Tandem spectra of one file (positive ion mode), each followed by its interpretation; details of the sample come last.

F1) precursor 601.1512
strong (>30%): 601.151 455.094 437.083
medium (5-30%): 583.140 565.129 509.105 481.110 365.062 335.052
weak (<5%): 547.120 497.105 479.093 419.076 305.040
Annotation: [M+Na]+ of C27H30O14; probably isovitexin 2''-O-rhamnoside, CC1OC(OC2C(c3c(O)cc4oc(-c5ccc(O)cc5)cc(=O)c4c3O)OC(CO)C(O)C2O)C(O)C(O)C1O or a near isomer. (p = 0.82). Eluted at 4.3 min.
Peak assignments: 601.151: C27H30NaO14+ precursor; 583.140: C27H28NaO13+ (H2O lost); 509.105: C24H22NaO11+ (C3H8O3 lost); 481.110: C23H22NaO10+ (C4H8O4 lost); 455.094: C21H20NaO10+ (C6H10O4 lost); 437.083: C21H18NaO9+ (C6H12O5 lost); 419.076: C21H16NaO8+ (C6H14O6 lost); 365.062: C18H14NaO7+; 335.052: C17H12NaO6+
Structure candidates for C27H30O14 [M+Na]+, most likely first: Isovitexin 7-O-rhamnoside, CC1OC(Oc2cc3oc(-c4ccc(O)cc4)cc(=O)c3c(O)c2C2OC(CO)C(O)C(O)C2O)C(O)C(O)C1O, p=0.06; isovitexin 2''-O-rhamnoside, CC1OC(OC2C(c3c(O)cc4oc(-c5ccc(O)cc5)cc(=O)c4c3O)OC(CO)C(O)C2O)C(O)C(O)C1O, p=0.04; none of these, p=0.90

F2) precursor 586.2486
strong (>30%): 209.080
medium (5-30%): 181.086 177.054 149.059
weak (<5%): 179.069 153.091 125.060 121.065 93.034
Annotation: Tentatively Citrusin B, COc1cc(C(O)C(CO)Oc2c(OC)cc(C=CCO)cc2OC)ccc1OC1OC(CO)C(O)C(O)C1O or a related isomer (C27H36O13, [M+NH4]+). (p = 0.52). Eluted at 4.4 min.
Peak assignments: 209.080: C11H13O4+; 181.086: C10H13O3+; 177.054: C10H9O3+; 153.091: C9H13O2+; 149.059: C9H9O2+
Structure candidates for C27H36O13 [M+NH4]+, most likely first: Citrusin B, COc1cc(C(O)C(CO)Oc2c(OC)cc(C=CCO)cc2OC)ccc1OC1OC(CO)C(O)C(O)C1O, p=0.30; Guaiacylglycerol beta-sinapyl ether 7-O-glucoside, COc1cc(C(OC2OC(CO)C(O)C(O)C2O)C(CO)Oc2c(OC)cc(C=CCO)cc2OC)ccc1O, p=0.11; COc1cc(C(O)C(CO)Oc2c(OC)cc(C=CCOC3OC(CO)C(O)C(O)C3O)cc2OC)ccc1O, p=0.03; none of these, p=0.56

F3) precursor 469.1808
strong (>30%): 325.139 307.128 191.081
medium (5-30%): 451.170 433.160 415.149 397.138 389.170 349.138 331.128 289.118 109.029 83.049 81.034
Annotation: Best ion formula, uncertain: C21H29N2O10+. (p = 0.85). Eluted at 4.4 min.
Peak assignments: 451.170: C21H27N2O9+ (H2O lost); 433.160: C21H25N2O8+ (2 H2O lost); 415.149: C21H23N2O7+ (3 H2O lost); 397.138: C21H21N2O6+ (H8O4 lost); 389.170: C20H25N2O6+ (CH4O4 lost); 349.138: C17H21N2O6+ (C4H8O4 lost); 331.128: C17H19N2O5+ (C4H10O5 lost); 325.139: C15H21N2O6+ (C6H8O4 lost); 307.128: C15H19N2O5+ (C6H10O5 lost); 289.118: C15H17N2O4+ (C6H12O6 lost); 191.081: C10H11N2O2+; 109.029: C6H5O2+; 83.049: C5H7O+; 81.034: C5H5O+

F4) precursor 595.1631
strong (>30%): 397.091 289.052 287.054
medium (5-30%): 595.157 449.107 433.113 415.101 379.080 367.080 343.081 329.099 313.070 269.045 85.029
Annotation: Best ion formula, uncertain: C27H31O15+. (p = 0.86). Eluted at 4.3 min.
Peak assignments: 449.107: C21H21O11+ (C6H10O4 lost); 433.113: C21H21O10+ (C6H10O5 lost); 415.101: C21H19O9+ (C6H12O6 lost); 397.091: C21H17O8+ (C6H14O7 lost); 367.080: C20H15O7+; 343.081: C18H15O7+; 313.070: C17H13O6+; 287.054: C15H11O6+; 269.045: C15H9O5+; 85.029: C4H5O2+

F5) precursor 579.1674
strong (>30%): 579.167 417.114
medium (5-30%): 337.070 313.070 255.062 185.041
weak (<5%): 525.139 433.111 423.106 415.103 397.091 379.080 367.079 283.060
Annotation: Neutral losses: C6H10O5 to 417.114, C12H20O10 to 255.062. No formula scored well. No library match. Eluted at 4.1 min.

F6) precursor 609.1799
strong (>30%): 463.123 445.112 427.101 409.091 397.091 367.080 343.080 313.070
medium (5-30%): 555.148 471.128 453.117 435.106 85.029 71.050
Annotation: Tentatively COc1cc(-c2cc(=O)c3c(O)c(C4OC(CO)C(O)C(O)C4OC4OC(C)C(O)C(O)C4O)c(O)cc3o2)ccc1O or a related isomer (C28H32O15, [M+H]+). Class: Flavonoids. (p = 0.53). Eluted at 4.3 min.
Peak assignments: 555.148: C28H27O12+ (3 H2O lost); 471.128: C24H23O10+ (C4H10O5 lost); 463.123: C22H23O11+ (C6H10O4 lost); 445.112: C22H21O10+ (C6H12O5 lost); 427.101: C22H19O9+ (C6H14O6 lost); 397.091: C21H17O8+; 367.080: C20H15O7+; 343.080: C18H15O7+; 313.070: C17H13O6+; 85.029: C4H5O2+; 71.050: C4H7O+
Structure candidates for C28H32O15 [M+H]+, most likely first: COc1cc(-c2cc(=O)c3c(O)c(C4OC(CO)C(O)C(O)C4OC4OC(C)C(O)C(O)C4O)c(O)cc3o2)ccc1O, p=0.08; COc1ccc(-c2cc(=O)c3c(O)c(C4OC(CO)C(O)C(O)C4OC4OC(C)C(O)C(O)C4O)c(O)cc3o2)cc1O (in silico), p=0.05; COc1cc2oc(-c3ccc(O)c(O)c3)cc(=O)c2c(O)c1C1OC(CO)C(O)C(O)C1OC1OC(C)C(O)C(O)C1O, p=0.03; none of these, p=0.84

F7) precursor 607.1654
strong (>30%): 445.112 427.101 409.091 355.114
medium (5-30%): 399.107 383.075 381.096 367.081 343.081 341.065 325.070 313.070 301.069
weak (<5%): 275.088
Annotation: Ion C28H31O15+, likely [M+H]+ of C28H30O15; structure open. Class: Flavonoids. (p = 0.84). Eluted at 4.7 min.
Peak assignments: 445.112: C22H21O10+ (C6H10O5 lost); 427.101: C22H19O9+ (C6H12O6 lost); 409.091: C22H17O8+ (C6H14O7 lost); 399.107: C21H19O8+; 383.075: C20H15O8+; 381.096: C21H17O7+; 367.081: C20H15O7+; 343.081: C18H15O7+; 341.065: C18H13O7+; 325.070: C18H13O6+; 313.070: C17H13O6+

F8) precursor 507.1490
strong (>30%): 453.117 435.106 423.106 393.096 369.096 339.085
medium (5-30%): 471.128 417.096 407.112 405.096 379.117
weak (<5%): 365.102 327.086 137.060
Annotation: Ion C24H27O12+, likely [M+H]+ of C24H26O12; structure open. (p = 0.83). Eluted at 4.6 min.
Peak assignments: 471.128: C24H23O10+ (2 H2O lost); 453.117: C24H21O9+ (3 H2O lost); 435.106: C24H19O8+ (H8O4 lost); 423.106: C23H19O8+ (CH8O4 lost); 417.096: C24H17O7+ (H10O5 lost); 407.112: C23H19O7+ (CH8O5 lost); 405.096: C23H17O7+ (CH10O5 lost); 393.096: C22H17O7+ (C2H10O5 lost); 379.117: C22H19O6+ (C2H8O6 lost); 369.096: C20H17O7+ (C4H10O5 lost); 339.085: C19H15O6+ (C5H12O6 lost)

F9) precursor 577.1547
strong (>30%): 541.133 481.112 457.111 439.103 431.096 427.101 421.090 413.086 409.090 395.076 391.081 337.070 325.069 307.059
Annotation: Ion C27H29O14+, likely [M+H]+ of C27H28O14; structure open. Class: Flavonoids. (p = 0.83). Eluted at 4.7 min.
Peak assignments: 541.133: C27H25O12+ (2 H2O lost); 481.112: C25H21O10+ (C2H8O4 lost); 457.111: C23H21O10+ (C4H8O4 lost); 439.103: C23H19O9+ (C4H10O5 lost); 431.096: C21H19O10+ (C6H10O4 lost); 427.101: C22H19O9+ (C5H10O5 lost); 413.086: C21H17O9+ (C6H12O5 lost); 409.090: C22H17O8+ (C5H12O6 lost); 395.076: C21H15O8+ (C6H14O6 lost); 337.070: C19H13O6+; 307.059: C18H11O5+

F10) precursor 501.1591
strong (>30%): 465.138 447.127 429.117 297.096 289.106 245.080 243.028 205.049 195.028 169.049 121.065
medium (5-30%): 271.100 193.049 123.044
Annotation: Best ion formula, uncertain: C22H29O13+. (p = 0.58). Eluted at 4.1 min.
Peak assignments: 465.138: C22H25O11+ (2 H2O lost); 447.127: C22H23O10+ (3 H2O lost); 429.117: C22H21O9+ (H8O4 lost); 297.096: C14H17O7+; 289.106: C16H17O5+; 243.028: C13H7O5+; 205.049: C11H9O4+; 195.028: C9H7O5+; 193.049: C10H9O4+; 169.049: C8H9O4+; 123.044: C7H7O2+; 121.065: C8H9O+

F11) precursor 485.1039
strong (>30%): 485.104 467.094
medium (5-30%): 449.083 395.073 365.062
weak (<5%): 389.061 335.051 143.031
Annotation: [M+Na]+ of C22H22O11; probably Isoscoparin, COc1cc(-c2cc(=O)c3c(O)c(C4OC(CO)C(O)C(O)C4O)c(O)cc3o2)ccc1O or a near isomer. (p = 0.79). Eluted at 4.5 min.
Peak assignments: 485.104: C22H22NaO11+ precursor; 467.094: C22H20NaO10+ (H2O lost); 395.073: C19H16NaO8+ (C3H6O3 lost); 365.062: C18H14NaO7+ (C4H8O4 lost); 335.051: C17H12NaO6+ (C5H10O5 lost)
Structure candidates for C22H22O11 [M+Na]+, most likely first: Isoscoparin, COc1cc(-c2cc(=O)c3c(O)c(C4OC(CO)C(O)C(O)C4O)c(O)cc3o2)ccc1O, p=0.09; Swertiajaponin, COc1cc2oc(-c3ccc(O)c(O)c3)cc(=O)c2c(O)c1C1OC(CO)C(O)C(O)C1O, p=0.04; none of these, p=0.87

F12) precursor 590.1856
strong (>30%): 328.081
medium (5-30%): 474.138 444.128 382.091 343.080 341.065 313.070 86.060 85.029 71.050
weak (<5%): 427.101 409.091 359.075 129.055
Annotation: Best ion formula, uncertain: C28H32NO13+. (p = 0.59). Eluted at 4.2 min.
Peak assignments: 444.128: C22H22NO9+ (C6H10O4 lost); 382.091: C20H16NO7+; 359.075: C18H15O8+; 343.080: C18H15O7+; 341.065: C18H13O7+; 328.081: C17H14NO6+; 313.070: C17H13O6+; 129.055: C6H9O3+; 86.060: C4H8NO+; 85.029: C4H5O2+; 71.050: C4H7O+

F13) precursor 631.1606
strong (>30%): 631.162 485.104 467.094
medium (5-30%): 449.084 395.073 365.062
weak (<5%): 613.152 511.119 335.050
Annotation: Tentatively COc1cc(-c2cc(=O)c3c(O)c(C4OC(CO)C(O)C(O)C4OC4OC(C)C(O)C(O)C4O)c(O)cc3o2)ccc1O or a related isomer (C28H32O15, [M+Na]+). Class: Flavonoids. (p = 0.53). Eluted at 4.4 min.
Peak assignments: 631.162: C28H32NaO15+ precursor; 511.119: C24H24NaO11+ (C4H8O4 lost); 485.104: C22H22NaO11+ (C6H10O4 lost); 467.094: C22H20NaO10+ (C6H12O5 lost); 449.084: C22H18NaO9+ (C6H14O6 lost); 395.073: C19H16NaO8+; 365.062: C18H14NaO7+
Structure candidates for C28H32O15 [M+Na]+, most likely first: COc1cc(-c2cc(=O)c3c(O)c(C4OC(CO)C(O)C(O)C4OC4OC(C)C(O)C(O)C4O)c(O)cc3o2)ccc1O, p=0.10; none of these, p=0.90

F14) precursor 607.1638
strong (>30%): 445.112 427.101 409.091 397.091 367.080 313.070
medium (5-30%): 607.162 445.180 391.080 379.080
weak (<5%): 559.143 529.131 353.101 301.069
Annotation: Best ion formula, uncertain: C28H31O15+. (p = 0.80). Eluted at 4.2 min.
Peak assignments: 607.162: C28H31O15+ precursor; 559.143: C27H27O13+ (CH4O2 lost); 445.112: C22H21O10+ (C6H10O5 lost); 427.101: C22H19O9+ (C6H12O6 lost); 409.091: C22H17O8+ (C6H14O7 lost); 397.091: C21H17O8+; 379.080: C21H15O7+; 367.080: C20H15O7+; 313.070: C17H13O6+

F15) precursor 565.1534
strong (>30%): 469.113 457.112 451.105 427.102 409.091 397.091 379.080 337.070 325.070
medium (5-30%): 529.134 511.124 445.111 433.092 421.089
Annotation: The ion is C26H29O14+. Class: Flavonoids. (p = 1.00). Eluted at 4.1 min.
Peak assignments: 529.134: C26H25O12+ (2 H2O lost); 511.124: C26H23O11+ (3 H2O lost); 469.113: C24H21O10+ (C2H8O4 lost); 457.112: C23H21O10+ (C3H8O4 lost); 451.105: C24H19O9+ (C2H10O5 lost); 445.111: C22H21O10+ (C4H8O4 lost); 433.092: C24H17O8+ (C2H12O6 lost); 427.102: C22H19O9+ (C4H10O5 lost); 397.091: C21H17O8+ (C5H12O6 lost); 337.070: C19H13O6+; 325.070: C18H13O6+

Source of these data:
Sample origin: Senna alexandrina
Mass spectrometer: Orbitrap Fusion
Study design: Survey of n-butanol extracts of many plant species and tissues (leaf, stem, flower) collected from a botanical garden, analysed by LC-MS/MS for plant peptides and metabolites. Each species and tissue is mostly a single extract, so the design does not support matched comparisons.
Sample: setting: botanical garden, adult live plants; material: flower
Title: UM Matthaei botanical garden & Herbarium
